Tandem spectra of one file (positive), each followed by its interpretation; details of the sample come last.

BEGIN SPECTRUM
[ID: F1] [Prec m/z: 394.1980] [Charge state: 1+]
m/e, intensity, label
60.0741, 4, 
70.0658, 16, C4H8N+
72.0815, 16, C4H10N+
84.0815, 13, C5H10N+
86.0971, 100, C5H12N+
102.0558, 6, C4H8NO2+
112.8940, 5, 
120.0812, 80, C8H10N+
129.1026, 12, C6H13N2O+
233.1654, 69, C14H21N2O+ (loss of C5H7NO5)
261.1609, 13, C15H21N2O2+ (loss of C4H7NO4)
END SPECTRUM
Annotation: [M+H]+ of C19H27N3O6; a weak lead is Ile-Phe-Asp, CCC(C)C(N)C(=O)NC(Cc1ccccc1)C(=O)NC(CC(=O)O)C(=O)O or something close to it. Likely class: Carboxylic acids and derivatives. (p = 0.51). It comes off at 2.0 min.
Structure candidates for C19H27N3O6 [M+H]+, most likely first: 0.51 Ile-Phe-Asp, CCC(C)C(N)C(=O)NC(Cc1ccccc1)C(=O)NC(CC(=O)O)C(=O)O | 0.09 Leu-Phe-Asp, CC(C)CC(N)C(=O)NC(Cc1ccccc1)C(=O)NC(CC(=O)O)C(=O)O | 0.40 none of these

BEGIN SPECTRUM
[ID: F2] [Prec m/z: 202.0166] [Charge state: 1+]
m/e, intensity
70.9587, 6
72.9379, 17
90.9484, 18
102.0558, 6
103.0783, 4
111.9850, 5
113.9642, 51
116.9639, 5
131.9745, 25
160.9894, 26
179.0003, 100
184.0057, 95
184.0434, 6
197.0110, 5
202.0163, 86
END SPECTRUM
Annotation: Likely iron adduct ion: FeC6H12NO3+. (p = 0.88). It comes off at 1.0 min.

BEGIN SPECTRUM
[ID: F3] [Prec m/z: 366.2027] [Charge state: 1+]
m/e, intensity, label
70.0660, 9, C4H8N+
72.0816, 7, C4H10N+
84.0451, 9, C4H6NO+
84.0817, 10, C5H10N+
86.0534, 4, 
86.0970, 100, C5H12N+
102.0559, 5, C4H8NO2+
112.0873, 4, C5H10N3+
120.0817, 17, C8H10N+
127.0590, 4, 
129.1030, 10, C6H13N2O+
130.0510, 6, C5H8NO3+
136.0764, 18, C8H10NO+
157.1337, 81, C8H17N2O+
165.0554, 7, C9H9O3+
178.0725, 7, C6H12NO5+ (loss of C12H16N2)
182.0820, 15, C9H12NO3+ (loss of C9H16N2O2)
184.0450, 5, 
185.1295, 18, C9H17N2O2+ (loss of C9H11NO3)
233.1657, 14, C14H21N2O+ (loss of C4H7NO4)
284.6944, 5, 
END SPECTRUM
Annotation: [M+H]+ of C18H27N3O5; a weak lead is Ala-Ile-Tyr, CCC(C)C(NC(=O)C(C)N)C(=O)NC(Cc1ccc(O)cc1)C(=O)O or something close to it. (p = 0.52). It comes off at 2.0 min.
Structure candidates for C18H27N3O5 [M+H]+, most likely first: 0.17 Ile-Ala-Tyr, CCC(C)C(N)C(=O)NC(C)C(=O)NC(Cc1ccc(O)cc1)C(=O)O | 0.10 Ala-Ile-Tyr, CCC(C)C(NC(=O)C(C)N)C(=O)NC(Cc1ccc(O)cc1)C(=O)O | 0.06 Leu-Ala-Tyr, CC(C)CC(N)C(=O)NC(C)C(=O)NC(Cc1ccc(O)cc1)C(=O)O | 0.67 none of these

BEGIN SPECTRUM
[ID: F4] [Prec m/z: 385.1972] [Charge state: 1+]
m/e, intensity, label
58.8910, 5, 
68.0843, 5, 
70.0658, 16, C4H8N+
70.9937, 6, 
86.0972, 14, C5H12N+
96.9267, 6, 
129.1026, 8, C6H13N2O+
136.0747, 6, 
184.9268, 6, 
215.1396, 10, C10H19N2O3+ (loss of C8H10O4)
225.8845, 6, 
237.2823, 5, 
275.1733, 8, 
321.1812, 25, C17H25N2O4+ (loss of CH2O2 + H2O)
339.1910, 20, 
385.1972, 100, C18H29N2O7+ precursor
END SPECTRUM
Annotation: Tentative composition C18H29N2O7+. A better scan would help confirm this. (p = 0.69). It comes off at 1.9 min.

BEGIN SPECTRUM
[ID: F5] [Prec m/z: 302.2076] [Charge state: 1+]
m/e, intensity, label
70.0659, 8, C4H8N+
72.0814, 41, C4H10N+
84.0814, 12, C5H10N+
86.0971, 100, C5H12N+
102.0918, 14, C5H12NO+
129.1024, 7, C6H13N2O+ (loss of C8H15NO3)
158.1022, 4, 
185.1650, 57, C10H21N2O+ (loss of C4H7NO3)
189.1239, 7, C8H17N2O3+ (loss of C6H11NO)
203.1405, 4, C9H19N2O3+ (loss of C5H9NO)
213.1602, 21, C11H21N2O2+ (loss of C3H7NO2)
END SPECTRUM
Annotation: [M+H]+ of C14H27N3O4; a weak lead is Ile-Val-Ala, CCC(C)C(N)C(=O)NC(C(=O)NC(C)C(=O)O)C(C)C or something close to it. Likely class: Polypeptides. (p = 0.51). It comes off at 0.7 min.
Structure candidates for C14H27N3O4 [M+H]+, most likely first: 0.24 Ile-Val-Ala, CCC(C)C(N)C(=O)NC(C(=O)NC(C)C(=O)O)C(C)C | 0.04 Val-Ile-Ala, CCC(C)C(NC(=O)C(N)C(C)C)C(=O)NC(C)C(=O)O | 0.03 Leu-Val-Ala, CC(C)CC(N)C(=O)NC(C(=O)NC(C)C(=O)O)C(C)C | 0.69 none of these

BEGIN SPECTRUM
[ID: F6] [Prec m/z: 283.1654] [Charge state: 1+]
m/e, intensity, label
55.0551, 3, C4H7+
61.9208, 1, 
83.0494, 2, C5H7O+
83.0610, 12, C4H7N2+
84.0816, 1, C5H10N+ (loss of C9H13NO4)
101.0602, 7, C5H9O2+ (loss of C9H14N2O2)
167.9260, 1, 
183.1129, 21, C9H15N2O2+ (loss of C5H8O2)
263.8191, 1, 
283.1656, 100, C14H23N2O4+ precursor
END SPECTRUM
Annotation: Tentative composition C14H23N2O4+. (p = 0.62). It comes off at 0.8 min.
Structure candidates for C14H23N2O4 [M]+, most likely first: 0.16 Cc1n(CCCCC(=O)O)cc[n+]1CCCCC(=O)O (in silico) | 0.84 none of these

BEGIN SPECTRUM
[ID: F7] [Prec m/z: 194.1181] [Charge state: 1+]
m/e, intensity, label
58.0660, 16, C3H8N+ (loss of C8H8O2)
107.0497, 3, C7H7O+ (loss of C4H9NO)
135.0442, 47, C8H7O2+ (loss of C3H9N)
170.9142, 4, 
188.9246, 7, 
194.1178, 100, C11H16NO2+ precursor
END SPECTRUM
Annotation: Tentatively (4-carboxyphenyl)methyl-trimethylazanium, C[N+](C)(C)Cc1ccc(C(=O)O)cc1 (C11H16NO2, [M]+). (p = 0.57). It comes off at 1.8 min.
Structure candidates for C11H16NO2 [M]+, most likely first: 0.57 (4-carboxyphenyl)methyl-trimethylazanium, C[N+](C)(C)Cc1ccc(C(=O)O)cc1 | 0.06 (3-carboxyphenyl)methyl-trimethylazanium, C[N+](C)(C)Cc1cccc(C(=O)O)c1 | 0.37 none of these

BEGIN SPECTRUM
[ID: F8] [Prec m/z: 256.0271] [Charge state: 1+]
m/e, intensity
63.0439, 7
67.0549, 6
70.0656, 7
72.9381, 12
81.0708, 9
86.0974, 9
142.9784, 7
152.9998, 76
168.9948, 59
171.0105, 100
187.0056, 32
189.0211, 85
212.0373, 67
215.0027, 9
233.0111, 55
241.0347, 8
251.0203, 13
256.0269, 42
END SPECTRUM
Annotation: Likely iron adduct ion: FeC9H14NO4+. (p = 0.75). It comes off at 1.5 min.

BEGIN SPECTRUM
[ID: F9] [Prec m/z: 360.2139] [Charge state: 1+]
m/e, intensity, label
70.0661, 20, C4H8N+
72.0815, 70, C4H10N+
84.0453, 21, C4H6NO+
84.0816, 13, C5H10N+
86.0971, 100, C5H12N+
102.0558, 10, C4H8NO2+
110.0720, 6, C5H8N3+
118.0789, 11, C9H10+•
118.0866, 67, C5H12NO2+
129.0666, 11, C5H9N2O2+
129.1031, 17, C6H13N2O+
132.1027, 24, C6H14NO2+
141.0662, 6, C6H9N2O2+
183.1141, 20, C9H15N2O2+ (loss of C7H15NO4)
197.1287, 47, C10H17N2O2+ (loss of C6H13NO4)
201.1248, 13, C9H17N2O3+ (loss of C7H13NO3)
215.1391, 52, C10H19N2O3+ (loss of C6H11NO3)
225.1246, 13, C11H17N2O3+ (loss of C5H13NO3)
231.1711, 6, C11H23N2O3+ (loss of C5H7NO3)
282.2103, 5, 
346.8969, 5, 
END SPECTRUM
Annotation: [M+H]+ of C16H29N3O6; a weak lead is Glu-Ile-Val, CCC(C)C(NC(=O)C(N)CCC(=O)O)C(=O)NC(C(=O)O)C(C)C or something close to it. Likely class: Polypeptides. (p = 0.51). It comes off at 2.1 min.
Structure candidates for C16H29N3O6 [M+H]+, most likely first: 0.34 Glu-Ile-Val, CCC(C)C(NC(=O)C(N)CCC(=O)O)C(=O)NC(C(=O)O)C(C)C | 0.09 Glu-Leu-Val, CC(C)CC(NC(=O)C(N)CCC(=O)O)C(=O)NC(C(=O)O)C(C)C | 0.57 none of these

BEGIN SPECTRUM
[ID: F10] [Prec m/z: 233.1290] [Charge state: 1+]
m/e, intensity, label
74.0608, 19, C3H8NO+ (loss of C10H9NO)
86.0969, 7, C5H12N+ (loss of C8H5NO2)
102.0555, 100, C4H8NO2+ (*C(C(=O)O)N(C)C)
118.0653, 5, C8H8N+ (*c1c[nH]c2ccccc12)
132.1021, 5, 
144.0817, 5, C10H10N+ (loss of C3H7NO2)
146.0604, 33, C9H8NO+ (loss of C4H9NO)
188.0707, 74, C11H10NO2+ (loss of C2H7N)
233.1299, 12, C13H17N2O2+ precursor
END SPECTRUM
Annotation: Likely 2-(dimethylamino)-3-(1H-indol-3-yl)propanoic acid, CN(C)C(Cc1c[nH]c2ccccc12)C(=O)O (C13H16N2O2, [M+H]+). Likely class: Indoles and derivatives. (p = 0.76). It comes off at 1.2 min.
Structure candidates for C13H16N2O2 [M+H]+, most likely first: 0.76 2-(dimethylamino)-3-(1H-indol-3-yl)propanoic acid, CN(C)C(Cc1c[nH]c2ccccc12)C(=O)O | 0.24 none of these

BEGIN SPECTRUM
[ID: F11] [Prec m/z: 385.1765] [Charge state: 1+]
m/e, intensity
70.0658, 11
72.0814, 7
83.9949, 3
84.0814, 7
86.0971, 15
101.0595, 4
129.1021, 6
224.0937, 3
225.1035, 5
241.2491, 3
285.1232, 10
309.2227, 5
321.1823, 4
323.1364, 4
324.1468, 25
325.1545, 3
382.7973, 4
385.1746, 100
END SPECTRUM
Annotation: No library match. Ranked ion formulas (unconfirmed): C21H25N2O5+, score 0.59. Top candidate: [M+H]+ of C21H24N2O5. Under C21H25N2O5+: fragments: 325.1545 C19H21N2O3+, 285.1232 C16H17N2O3+, 225.1035 C14H13N2O+, 129.1021 C6H13N2O+, 101.0595 C5H9O2+, 86.0971 C5H12N+, 84.0814 C5H10N+, 72.0814 C4H10N+, 70.0658 C4H8N+. It comes off at 2.1 min.

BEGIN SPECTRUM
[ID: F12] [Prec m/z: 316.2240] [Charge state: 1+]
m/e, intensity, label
55.0549, 5, C4H7+
72.0815, 100, C4H10N+
86.0971, 33, C5H12N+
116.0713, 9, C5H10NO2+
119.9398, 5, 
171.1492, 60, C9H19N2O+ (loss of C6H11NO3)
173.1297, 6, C8H17N2O2+ (loss of C7H13NO2)
199.1447, 26, C10H19N2O2+ (loss of C5H11NO2)
199.1810, 9, C11H23N2O+ (loss of C4H7NO3)
309.1837, 11, 
END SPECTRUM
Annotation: [M+H]+ of C15H29N3O4; probably CC(C)C(N)C(=O)NC(C(=O)NC(C(=O)O)C(C)C)C(C)C or a near isomer. Likely class: Polypeptides. (p = 0.70). It comes off at 1.6 min.
Structure candidates for C15H29N3O4 [M+H]+, most likely first: 0.70 CC(C)C(N)C(=O)NC(C(=O)NC(C(=O)O)C(C)C)C(C)C | 0.30 none of these

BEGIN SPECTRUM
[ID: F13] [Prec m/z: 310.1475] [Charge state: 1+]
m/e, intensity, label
86.0966, 8, C5H12N+
100.0220, 12, C4H6NS+
105.0009, 6, C3H5O2S+
140.8158, 6, 
146.0272, 57, C5H8NO2S+ (loss of C11H16O)
310.1474, 100, C16H24NO3S+ precursor
END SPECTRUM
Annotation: C16H24NO3S+; most likely C16H23NO3S as [M+H]+. No structure assigned. (p = 0.82). It comes off at 1.9 min.

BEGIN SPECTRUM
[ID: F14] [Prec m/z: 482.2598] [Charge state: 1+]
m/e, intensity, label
70.0657, 9, C4H8N+
86.0970, 8, C5H12N+
237.2092, 6, 
294.1781, 13, C10H24N5O5+ (loss of C10H13NaO2)
309.3122, 5, 
314.0494, 7, 
340.1833, 17, C11H26N5O7+ (loss of C9H11Na)
365.2152, 7, 
399.4515, 6, 
411.2215, 51, C17H32N4NaO6+ (loss of C3H5NO)
482.2574, 100, C20H37N5NaO7+ precursor
END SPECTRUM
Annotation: Tentative composition C20H37N5NaO7+. (p = 0.60). It comes off at 2.1 min.

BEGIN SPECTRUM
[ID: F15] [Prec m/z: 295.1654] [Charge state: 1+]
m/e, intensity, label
55.0550, 4, C4H7+
74.0608, 2, C3H8NO+
80.0060, 2, 
83.0498, 4, C5H7O+
86.0970, 13, C5H12N+
101.0601, 10, C5H9O2+ (loss of C10H14N2O2)
119.0494, 3, C8H7O+ (loss of C7H16N2O3)
120.0818, 2, C8H10N+ (loss of C7H13NO4)
129.1028, 2, C6H13N2O+ (loss of C9H10O3)
136.0622, 6, 
136.0759, 26, C8H10NO+ (loss of C7H13NO3)
162.0408, 5, 
193.8680, 2, 
195.1132, 30, C10H15N2O2+ (loss of C5H8O2)
295.1655, 100, C15H23N2O4+ precursor
END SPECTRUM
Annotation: [M+H]+ of C15H22N2O4; probably H-Tyr-Leu-OH, CC(C)CC(NC(=O)C(N)Cc1ccc(O)cc1)C(=O)O or a near isomer. Likely class: Carboxylic acids and derivatives. (p = 0.82). It comes off at 2.0 min.
Structure candidates for C15H22N2O4 [M+H]+, most likely first: 0.15 H-Tyr-Ile-OH, CCC(C)C(NC(=O)C(N)Cc1ccc(O)cc1)C(=O)O | 0.09 H-Tyr-Leu-OH, CC(C)CC(NC(=O)C(N)Cc1ccc(O)cc1)C(=O)O | 0.76 none of these

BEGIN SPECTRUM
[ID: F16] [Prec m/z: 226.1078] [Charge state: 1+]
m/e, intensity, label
55.0550, 9, C4H7+ (loss of C7H9NO4)
70.0658, 4, C4H8N+ (loss of C7H8O4)
83.0498, 6, C5H7O+ (loss of C6H9NO3)
92.1031, 4, 
101.0603, 21, C5H9O2+ (loss of C6H7NO2)
126.0553, 59, C6H8NO2+ (loss of C5H8O2)
141.0435, 5, 
208.1086, 18, 
226.1071, 100, C11H16NO4+ precursor
END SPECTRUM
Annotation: Tentative composition C11H16NO4+. (p = 0.63). It comes off at 0.9 min.
Structure candidates for C11H15NO4 [M+H]+, most likely first: 0.28 5-(3-hydroxy-2-methyl-4-oxo-1-pyridinyl)pentanoic acid, Cc1c(O)c(=O)ccn1CCCCC(=O)O | 0.72 none of these

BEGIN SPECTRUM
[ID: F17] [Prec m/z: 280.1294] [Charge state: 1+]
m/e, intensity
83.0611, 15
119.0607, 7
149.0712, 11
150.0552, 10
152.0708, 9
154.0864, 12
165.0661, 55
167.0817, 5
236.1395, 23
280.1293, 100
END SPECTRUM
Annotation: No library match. Ranked ion formulas (unconfirmed): C13H18N3O4+, score 0.82. Top candidate: [M+H]+ of C13H17N3O4. Under C13H18N3O4+: main product ions: 236.1395 C12H18N3O2+, 167.0817 C8H11N2O2+, 165.0661 C8H9N2O2+, 154.0864 C8H12NO2+, 152.0708 C8H10NO2+, 150.0552 C8H8NO2+, 149.0712 C8H9N2O+, 119.0607 C7H7N2+, 83.0611 C4H7N2+. Neutral losses: CO2 to 236.1395. It comes off at 2.0 min.

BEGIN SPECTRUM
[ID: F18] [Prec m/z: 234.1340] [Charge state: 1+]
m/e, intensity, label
85.0652, 6, C5H9O+ (loss of C5H11NO4)
87.0446, 5, C4H7O2+ (loss of C6H13NO3)
88.0400, 10, C3H6NO2+ (loss of C7H14O3)
103.0756, 6, C5H11O2+ (loss of C5H9NO3)
104.0711, 100, C4H10NO2+ (loss of C6H10O3)
124.0761, 5, C7H10NO+ (loss of C3H10O4)
174.1123, 6, C8H16NO3+ (loss of C2H4O2)
184.0978, 6, C9H14NO3+ (loss of CH6O2)
202.1078, 11, C9H16NO4+ (loss of CH4O)
216.1229, 18, C10H18NO4+ (loss of H2O)
234.1331, 13, C10H20NO5+ precursor
END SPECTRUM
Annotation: Tentatively Methyl pantothenate, COC(=O)CCNC(=O)C(O)C(C)(C)CO (C10H19NO5, [M+H]+). Likely class: Carboxylic acids and derivatives. (p = 0.63). It comes off at 1.5 min.
Structure candidates for C10H19NO5 [M+H]+, most likely first: 0.63 Methyl pantothenate, COC(=O)CCNC(=O)C(O)C(C)(C)CO | 0.37 none of these

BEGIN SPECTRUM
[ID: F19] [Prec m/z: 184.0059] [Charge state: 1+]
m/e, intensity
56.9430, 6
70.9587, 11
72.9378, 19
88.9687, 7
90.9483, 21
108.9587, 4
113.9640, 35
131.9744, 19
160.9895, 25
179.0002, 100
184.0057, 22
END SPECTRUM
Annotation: Likely inorganic or metal-containing ion. (p = 0.80). It comes off at 1.0 min.

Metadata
Sample origin: Homo sapiens
MS platform: Q Exactive
Study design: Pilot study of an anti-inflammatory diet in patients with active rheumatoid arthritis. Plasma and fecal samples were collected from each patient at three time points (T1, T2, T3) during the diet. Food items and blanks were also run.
Time: visit T1
Clinical group: rheumatoid arthritis
Method: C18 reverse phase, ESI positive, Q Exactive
Material: feces
Extract: methanol-water (1:1)
Treatment: anti-inflammatory diet
Study: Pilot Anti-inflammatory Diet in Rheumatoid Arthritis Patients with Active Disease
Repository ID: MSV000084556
